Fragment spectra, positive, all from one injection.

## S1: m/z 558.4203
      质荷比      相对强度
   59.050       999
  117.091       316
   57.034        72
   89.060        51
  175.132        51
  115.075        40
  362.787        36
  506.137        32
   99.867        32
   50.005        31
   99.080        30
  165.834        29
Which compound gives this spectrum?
Fragments: 117.091 C6H13O2+, 59.050 C3H7O+, 57.034 C3H5O+. [M+NH4]+ of C27H56O10; best candidate, uncertain: PPG (9), CC(O)COC(C)COC(C)COC(C)COC(C)COC(C)COC(C)COC(C)COC(C)CO. Class: Organooxygen compounds. Estimated probability 0.58. Retention time: 1925 s.
Possible structures for C27H56O10 [M+NH4]+ (probability): 58% PPG (9), CC(O)COC(C)COC(C)COC(C)COC(C)COC(C)COC(C)COC(C)COC(C)CO | 42% something else

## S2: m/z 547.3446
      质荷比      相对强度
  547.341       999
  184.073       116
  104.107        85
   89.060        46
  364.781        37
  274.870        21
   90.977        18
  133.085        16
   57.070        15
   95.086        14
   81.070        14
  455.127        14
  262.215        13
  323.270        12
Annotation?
Low-mass fragments fit 104.107 C5H14NO+, 89.060 C4H9O2+, 57.070 C4H9+. Possible markers: 104.107 (choline), 89.060 (polyethylene glycol unit). Retention time: 1929 s.

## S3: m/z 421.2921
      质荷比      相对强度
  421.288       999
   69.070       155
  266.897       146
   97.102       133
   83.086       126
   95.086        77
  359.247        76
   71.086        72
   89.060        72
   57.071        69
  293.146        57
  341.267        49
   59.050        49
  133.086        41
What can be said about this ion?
Low-mass fragments fit 97.102 C7H13+, 83.086 C6H11+, 69.070 C5H9+. Retention time: 1932 s.

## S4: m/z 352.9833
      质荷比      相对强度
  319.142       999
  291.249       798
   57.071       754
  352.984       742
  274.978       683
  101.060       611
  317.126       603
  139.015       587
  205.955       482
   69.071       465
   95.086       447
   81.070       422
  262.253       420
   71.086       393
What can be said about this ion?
Low-mass fragments fit 101.060 C5H9O2+, 69.071 C5H9+, 57.071 C4H9+. Retention time: 1925 s.

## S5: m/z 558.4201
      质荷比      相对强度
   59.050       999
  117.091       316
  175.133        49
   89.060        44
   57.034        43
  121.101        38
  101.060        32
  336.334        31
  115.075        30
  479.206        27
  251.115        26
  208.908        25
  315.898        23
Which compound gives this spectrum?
Peaks explained: 175.133 C9H19O3+, 117.091 C6H13O2+, 89.060 C4H9O2+, 59.050 C3H7O+. [M+NH4]+ of C27H56O10; best candidate, uncertain: PPG (9), CC(O)COC(C)COC(C)COC(C)COC(C)COC(C)COC(C)COC(C)COC(C)CO. Estimated probability 0.58. Retention time: 1937 s.
Possible structures for C27H56O10 [M+NH4]+ (probability): 58% PPG (9), CC(O)COC(C)COC(C)COC(C)COC(C)COC(C)COC(C)COC(C)COC(C)CO | 42% something else

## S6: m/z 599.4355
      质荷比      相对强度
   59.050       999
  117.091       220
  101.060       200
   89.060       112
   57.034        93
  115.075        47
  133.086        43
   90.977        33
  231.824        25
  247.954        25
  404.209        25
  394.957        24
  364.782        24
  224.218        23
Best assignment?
[M+H]+ of C30H62O11; a weak lead is CC(O)COC(C)COC(C)COC(C)COC(C)COCC(C)OCC(C)OCC(C)OCC(C)OCC(C)O or something close to it. Estimated probability 0.52. Retention time: 1924 s.
Possible structures for C30H62O11 [M+H]+ (probability): 30% PPG (10), CC(O)COC(C)COC(C)COC(C)COC(C)COC(C)COC(C)COC(C)COC(C)COC(C)CO | 13% CC(O)COC(C)COC(C)COC(C)COC(C)COCC(C)OCC(C)OCC(C)OCC(C)OCC(C)O | 57% something else

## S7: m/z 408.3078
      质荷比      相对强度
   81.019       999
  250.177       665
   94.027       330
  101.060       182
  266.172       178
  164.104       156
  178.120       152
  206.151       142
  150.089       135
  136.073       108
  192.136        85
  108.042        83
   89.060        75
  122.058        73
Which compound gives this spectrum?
Low-mass fragments fit 101.060 C5H9O2+, 89.060 C4H9O2+. Retention time: 1938 s.

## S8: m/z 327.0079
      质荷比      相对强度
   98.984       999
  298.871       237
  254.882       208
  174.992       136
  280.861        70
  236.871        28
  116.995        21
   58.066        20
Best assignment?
Best ion formula, uncertain: C9H19Cl3O4P+. Estimated probability 0.66. Retention time: 1926 s.
Possible structures for C9H18Cl3O4P [M+H]+ (probability): 22% Tris(1-chloro-2-propyl)phosphate, CC(CCl)OP(=O)(OC(C)CCl)OC(C)CCl | 78% something else

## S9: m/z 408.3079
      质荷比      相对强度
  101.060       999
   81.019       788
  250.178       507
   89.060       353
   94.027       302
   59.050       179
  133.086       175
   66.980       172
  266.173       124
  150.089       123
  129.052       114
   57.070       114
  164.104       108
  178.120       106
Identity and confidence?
Low-mass fragments fit 101.060 C5H9O2+, 89.060 C4H9O2+, 59.050 C3H7O+. Possible markers: 89.060 (polyethylene glycol unit). Retention time: 1932 s.

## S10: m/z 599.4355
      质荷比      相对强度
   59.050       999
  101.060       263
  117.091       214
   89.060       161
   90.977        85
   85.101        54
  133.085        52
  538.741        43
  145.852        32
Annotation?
Assigned ions: 117.091 C6H13O2+, 101.060 C5H9O2+, 89.060 C4H9O2+, 59.050 C3H7O+. [M+H]+ of C30H62O11; a weak lead is CC(O)COC(C)COC(C)COC(C)COC(C)COCC(C)OCC(C)OCC(C)OCC(C)OCC(C)O or something close to it. Class: Organooxygen compounds. Estimated probability 0.52. Retention time: 1936 s.
Possible structures for C30H62O11 [M+H]+ (probability): 30% PPG (10), CC(O)COC(C)COC(C)COC(C)COC(C)COC(C)COC(C)COC(C)COC(C)COC(C)CO | 13% CC(O)COC(C)COC(C)COC(C)COC(C)COCC(C)OCC(C)OCC(C)OCC(C)OCC(C)O | 57% something else

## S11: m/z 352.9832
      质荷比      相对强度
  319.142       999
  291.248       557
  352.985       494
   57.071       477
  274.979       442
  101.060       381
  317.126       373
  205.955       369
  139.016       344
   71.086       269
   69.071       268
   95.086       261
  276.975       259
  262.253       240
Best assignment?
Low-mass fragments fit 101.060 C5H9O2+, 71.086 C5H11+, 69.071 C5H9+. Retention time: 1930 s.

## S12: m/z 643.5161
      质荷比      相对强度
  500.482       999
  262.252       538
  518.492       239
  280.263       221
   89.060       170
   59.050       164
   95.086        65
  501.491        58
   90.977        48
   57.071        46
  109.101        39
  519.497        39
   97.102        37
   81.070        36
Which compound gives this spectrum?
Peaks explained: 280.263 C18H34NO+, 59.050 C3H7O+. The ion is C36H72N2O5P+. Retention time: 1924 s.

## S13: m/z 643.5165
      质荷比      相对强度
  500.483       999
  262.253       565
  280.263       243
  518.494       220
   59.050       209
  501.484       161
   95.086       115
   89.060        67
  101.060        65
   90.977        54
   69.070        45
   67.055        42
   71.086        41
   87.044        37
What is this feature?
[M+H]+ of C36H71N2O5P; a weak lead is CCCCCCCCCC=CCCC=CC(O)C(COP(=O)(O)CCN)NC(=O)CCCCCCCCCCCCCCC or something close to it. Estimated probability 0.52. Retention time: 1929 s.
Possible structures for C36H71N2O5P [M+H]+ (probability): 37% CCCCCCCCCC=CCCC=CC(O)C(COP(=O)(O)CCN)NC(=O)CCCCCCCCCCCCCCC | 63% something else

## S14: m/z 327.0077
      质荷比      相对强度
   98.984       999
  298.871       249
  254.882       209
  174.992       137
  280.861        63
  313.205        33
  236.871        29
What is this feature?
Best ion formula, uncertain: C9H19Cl3O4P+. Class: Organic phosphoric acids and derivatives. Estimated probability 0.66. Retention time: 1937 s.
Possible structures for C9H18Cl3O4P [M+H]+ (probability): 22% Tris(1-chloro-2-propyl)phosphate, CC(CCl)OP(=O)(OC(C)CCl)OC(C)CCl | 78% something else

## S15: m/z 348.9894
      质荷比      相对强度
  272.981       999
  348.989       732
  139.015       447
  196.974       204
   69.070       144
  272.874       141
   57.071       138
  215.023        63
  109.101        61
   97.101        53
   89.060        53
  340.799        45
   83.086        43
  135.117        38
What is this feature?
Low-mass fragments fit 109.101 C8H13+, 69.070 C5H9+, 57.071 C4H9+. Retention time: 1938 s.

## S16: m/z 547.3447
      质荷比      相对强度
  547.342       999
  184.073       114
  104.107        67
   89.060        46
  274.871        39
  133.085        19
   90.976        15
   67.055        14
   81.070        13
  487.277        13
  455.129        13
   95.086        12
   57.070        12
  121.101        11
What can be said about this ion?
Low-mass fragments fit 89.060 C4H9O2+, 81.070 C6H9+, 67.055 C5H7+. Possible markers: 89.060 (polyethylene glycol unit). Retention time: 1935 s.

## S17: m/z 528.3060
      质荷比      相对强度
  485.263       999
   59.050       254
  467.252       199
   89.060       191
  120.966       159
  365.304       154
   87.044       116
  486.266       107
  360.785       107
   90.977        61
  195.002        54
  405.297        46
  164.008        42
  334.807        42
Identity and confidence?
Fragments: 405.297 C23H42NaO4+, 365.304 C21H42NaO3+, 87.044 C4H7O2+, 59.050 C3H7O+. The ion is C25H48NNaO7P+. Retention time: 1925 s.

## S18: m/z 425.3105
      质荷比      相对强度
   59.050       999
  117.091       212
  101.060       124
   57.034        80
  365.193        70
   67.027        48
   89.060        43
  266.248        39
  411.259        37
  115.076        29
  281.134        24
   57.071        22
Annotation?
Peaks explained: 117.091 C6H13O2+, 101.060 C5H9O2+, 59.050 C3H7O+, 57.034 C3H5O+. [M+H]+ of C21H44O8, probably PPG (7), CC(O)COC(C)COC(C)COC(C)COC(C)COC(C)COC(C)CO. Class: Organooxygen compounds. Estimated probability 0.71. Retention time: 1933 s.
Possible structures for C21H44O8 [M+H]+ (probability): 71% PPG (7), CC(O)COC(C)COC(C)COC(C)COC(C)COC(C)COC(C)CO | 29% something else

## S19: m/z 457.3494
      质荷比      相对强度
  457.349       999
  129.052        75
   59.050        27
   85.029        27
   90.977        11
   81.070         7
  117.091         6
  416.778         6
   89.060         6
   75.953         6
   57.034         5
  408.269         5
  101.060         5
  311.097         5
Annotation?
C24H50NaO6+; most likely C24H50O6 as [M+Na]+. No structure assigned. A better scan would help confirm this. Estimated probability 0.70. Retention time: 1933 s.

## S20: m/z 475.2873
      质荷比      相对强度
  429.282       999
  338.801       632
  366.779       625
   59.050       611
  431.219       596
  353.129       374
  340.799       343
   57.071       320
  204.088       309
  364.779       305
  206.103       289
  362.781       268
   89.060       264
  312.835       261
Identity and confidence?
Neutral losses: CH2O2 to 429.282. Low-mass fragments fit 89.060 C4H9O2+, 59.050 C3H7O+, 57.071 C4H9+. Possible markers: 89.060 (polyethylene glycol unit). Retention time: 1929 s.

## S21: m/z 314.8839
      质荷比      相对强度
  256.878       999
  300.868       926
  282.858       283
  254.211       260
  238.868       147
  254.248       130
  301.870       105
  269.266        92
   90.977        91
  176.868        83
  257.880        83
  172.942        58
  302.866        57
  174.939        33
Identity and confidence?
Likely inorganic or metal-containing ion. Estimated probability 0.80. Retention time: 1927 s.

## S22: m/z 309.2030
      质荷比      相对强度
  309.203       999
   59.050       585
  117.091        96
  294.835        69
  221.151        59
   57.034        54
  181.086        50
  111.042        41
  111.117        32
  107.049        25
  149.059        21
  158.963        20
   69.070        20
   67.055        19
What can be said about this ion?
Peaks explained: 117.091 C6H13O2+, 111.042 C4H8NaO2+, 59.050 C3H7O+, 57.034 C3H5O+. [M+Na]+ of C16H30O4; best candidate, uncertain: 2,2,4-Trimethyl-1,3-pentadienol diisobutyrate, CC(C)C(=O)OCC(C)(C)C(OC(=O)C(C)C)C(C)C. Estimated probability 0.52. Retention time: 1925 s.
Possible structures for C16H30O4 [M+Na]+ (probability): 52% 2,2,4-Trimethyl-1,3-pentadienol diisobutyrate, CC(C)C(=O)OCC(C)(C)C(OC(=O)C(C)C)C(C)C | 48% something else

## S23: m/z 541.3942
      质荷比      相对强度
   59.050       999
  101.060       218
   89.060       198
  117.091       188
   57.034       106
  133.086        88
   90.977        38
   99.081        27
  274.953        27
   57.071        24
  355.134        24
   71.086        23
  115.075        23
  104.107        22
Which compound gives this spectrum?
Likely PPG (9), CC(O)COC(C)COC(C)COC(C)COC(C)COC(C)COC(C)COC(C)COC(C)CO or a close isomer (C27H56O10, [M+H]+). Estimated probability 0.80. Retention time: 1928 s.
Possible structures for C27H56O10 [M+H]+ (probability): 36% PPG (9), CC(O)COC(C)COC(C)COC(C)COC(C)COC(C)COC(C)COC(C)COC(C)CO | 64% something else

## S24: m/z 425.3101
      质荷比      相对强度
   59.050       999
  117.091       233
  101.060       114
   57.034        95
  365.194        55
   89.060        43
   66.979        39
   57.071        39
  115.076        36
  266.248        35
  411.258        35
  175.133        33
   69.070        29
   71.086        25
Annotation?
Assigned ions: 117.091 C6H13O2+, 101.060 C5H9O2+, 59.050 C3H7O+, 57.034 C3H5O+. [M+H]+ of C21H44O8, probably PPG (7), CC(O)COC(C)COC(C)COC(C)COC(C)COC(C)COC(C)CO. Estimated probability 0.71. Retention time: 1938 s.
Possible structures for C21H44O8 [M+H]+ (probability): 71% PPG (7), CC(O)COC(C)COC(C)COC(C)COC(C)COC(C)COC(C)CO | 29% something else

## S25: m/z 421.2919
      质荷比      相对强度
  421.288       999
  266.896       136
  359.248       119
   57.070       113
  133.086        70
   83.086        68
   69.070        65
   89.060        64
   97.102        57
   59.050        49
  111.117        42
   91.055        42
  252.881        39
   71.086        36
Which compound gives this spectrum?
Low-mass fragments fit 133.086 C6H13O3+, 83.086 C6H11+, 57.070 C4H9+. Possible markers: 133.086 (polyethylene glycol unit). Retention time: 1926 s.

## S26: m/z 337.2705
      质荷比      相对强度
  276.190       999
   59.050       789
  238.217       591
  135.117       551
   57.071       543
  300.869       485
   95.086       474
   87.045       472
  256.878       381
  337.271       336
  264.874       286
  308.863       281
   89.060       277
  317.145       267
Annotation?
Low-mass fragments fit 95.086 C7H11+, 87.045 C4H7O2+, 57.071 C4H9+. Retention time: 1928 s.

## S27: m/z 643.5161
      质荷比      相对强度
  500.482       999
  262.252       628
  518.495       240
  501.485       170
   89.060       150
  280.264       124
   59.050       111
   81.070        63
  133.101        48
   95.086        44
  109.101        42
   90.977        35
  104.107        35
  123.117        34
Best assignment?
Fragment formulas: 518.495 C34H64NO2+, 280.264 C18H34NO+. The ion is C36H72N2O5P+. Retention time: 1936 s.

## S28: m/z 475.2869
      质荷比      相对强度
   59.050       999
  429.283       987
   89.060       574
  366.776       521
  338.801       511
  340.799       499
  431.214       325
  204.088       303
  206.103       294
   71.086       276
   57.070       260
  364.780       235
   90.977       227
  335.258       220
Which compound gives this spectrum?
Neutral losses: CH2O2 to 429.283. Low-mass fragments fit 89.060 C4H9O2+, 71.086 C5H11+, 59.050 C3H7O+. Possible markers: 89.060 (polyethylene glycol unit). Tentative formulas, best first: C28H43O4S+ (score 0.21, explains 44%). Retention time: 1936 s.

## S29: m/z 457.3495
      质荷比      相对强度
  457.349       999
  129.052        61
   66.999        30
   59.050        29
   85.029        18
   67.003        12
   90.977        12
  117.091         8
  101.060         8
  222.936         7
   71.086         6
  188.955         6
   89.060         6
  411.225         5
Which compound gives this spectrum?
C24H50NaO6+; most likely C24H50O6 as [M+Na]+. No structure assigned. A better scan would help confirm this. Estimated probability 0.70. Retention time: 1926 s.

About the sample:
Source: Bathymodiolus brooksi
MS platform: Q Exactive
Preparation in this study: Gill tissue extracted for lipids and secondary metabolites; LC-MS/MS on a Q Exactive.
This injection: material: gill tissue
Title: Bathymodiolus comp
